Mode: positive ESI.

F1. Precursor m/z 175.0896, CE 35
peak 86.0067 6.3 (C3H4NS+ (loss of C4H11NO)), peak 88.0220 100.0 (C3H6NS+ (loss of C4H9NO)), peak 111.8494 6.9, peak 130.0320 94.1 (C5H8NOS+ (loss of C2H7N)), peak 175.0911 7.9 (C7H15N2OS+ precursor)
Annotation?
Tentatively N,N-dimethylmorpholine-4-carbothioamide, CN(C)C(=S)N1CCOCC1 (C7H14N2OS, [M+H]+). Observed at 24.3 min.
Chance of each structure for C7H14N2OS [M+H]+: N,N-dimethylmorpholine-4-carbothioamide, CN(C)C(=S)N1CCOCC1 (0.59); other (0.41)

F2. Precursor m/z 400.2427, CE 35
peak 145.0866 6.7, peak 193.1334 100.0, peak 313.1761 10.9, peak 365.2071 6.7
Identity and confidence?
Ranked ion formulas (unconfirmed): C19H34N3O6+ (score 0.82, explains 75%). The first would be C19H33N3O6 as [M+H]+. If C19H34N3O6+: main product ions: 365.2071 C19H29N2O5+, 313.1761 C15H25N2O5+, 193.1334 C11H17N2O+, 145.0866 C7H13O3+. Observed at 24.4 min.

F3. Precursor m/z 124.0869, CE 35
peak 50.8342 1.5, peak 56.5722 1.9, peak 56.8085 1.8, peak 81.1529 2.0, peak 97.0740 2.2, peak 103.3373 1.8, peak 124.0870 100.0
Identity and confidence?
Composition C6H10N3+; not identified further. This scan alone may not settle the call. Observed at 24.4 min.

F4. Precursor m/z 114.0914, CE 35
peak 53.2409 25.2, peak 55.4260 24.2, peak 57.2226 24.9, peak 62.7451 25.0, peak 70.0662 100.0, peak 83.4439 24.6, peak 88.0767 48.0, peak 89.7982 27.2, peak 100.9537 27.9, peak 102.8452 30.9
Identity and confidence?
Best ion formula, uncertain: C6H12NO+. Some main peaks are unassigned, so the spectrum may be mixed. Observed at 24.4 min.

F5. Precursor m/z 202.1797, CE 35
peak 61.9644 2.2, peak 62.0607 6.5 (C2H8NO+), peak 102.0917 37.2 (C5H12NO+), peak 184.0962 3.2, peak 185.1171 2.4, peak 202.1799 100.0 (C11H24NO2+ precursor)
Best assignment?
[M+H]+ of C11H23NO2, probably 4-Hydroxy-1-(2-hydroxyethyl)-2,2,6,6-tetramethylpiperidine, CC1(C)CC(O)CC(C)(C)N1CCO. Observed at 24.3 min.
Chance of each structure for C11H23NO2 [M+H]+: 4-Hydroxy-1-(2-hydroxyethyl)-2,2,6,6-tetramethylpiperidine, CC1(C)CC(O)CC(C)(C)N1CCO (0.77); other (0.23)

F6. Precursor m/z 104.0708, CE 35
peak 57.0343 15.1 (C3H5O+ (loss of CH5NO)), peak 58.0659 15.9 (C3H8N+ (loss of CH2O2)), peak 86.0606 100.0 (C4H8NO+ (loss of H2O)), peak 104.0710 69.0 (C4H10NO2+ precursor)
Identity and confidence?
Tentatively 3-aminoisobutanoic acid, CC(CN)C(=O)O (C4H9NO2, [M+H]+). Observed at 24.4 min.
Chance of each structure for C4H9NO2 [M+H]+: 3-aminoisobutanoic acid, CC(CN)C(=O)O (0.62); other (0.38)

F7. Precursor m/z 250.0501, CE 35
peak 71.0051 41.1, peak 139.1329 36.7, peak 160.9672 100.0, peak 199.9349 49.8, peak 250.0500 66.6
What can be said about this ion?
Composition C7H17KNO4S+; not identified further. Another ion of the same compound would help confirm this. Observed at 24.5 min.

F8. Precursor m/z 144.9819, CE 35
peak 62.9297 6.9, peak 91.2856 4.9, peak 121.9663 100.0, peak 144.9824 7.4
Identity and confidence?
Likely inorganic or metal-containing ion. This scan alone may not settle the call. Observed at 24.4 min.

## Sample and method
Sample origin: Mus musculus
Instrument: Thermo Q Exactive Orbitrap
Sample metadata: health: diabetic pregnancy (hyperglycemic); treatment: 13C-glucose infusion of dam for 3 hours; genotype: Akita diabetic dam; time: embryonic day 12; material: fetal heart
Study: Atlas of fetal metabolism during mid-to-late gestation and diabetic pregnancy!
